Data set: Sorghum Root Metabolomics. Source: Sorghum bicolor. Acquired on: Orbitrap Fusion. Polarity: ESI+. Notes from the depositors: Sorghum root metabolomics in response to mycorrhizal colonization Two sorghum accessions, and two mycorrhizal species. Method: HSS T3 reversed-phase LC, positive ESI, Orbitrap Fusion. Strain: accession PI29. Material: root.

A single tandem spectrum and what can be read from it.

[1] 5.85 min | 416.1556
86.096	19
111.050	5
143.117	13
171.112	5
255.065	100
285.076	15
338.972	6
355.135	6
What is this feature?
Small ions: 171.112 C8H15N2O2+, 143.117 C7H15N2O+, 86.096 C5H12N+. Possible markers: 86.096 (leucine or isoleucine immonium).
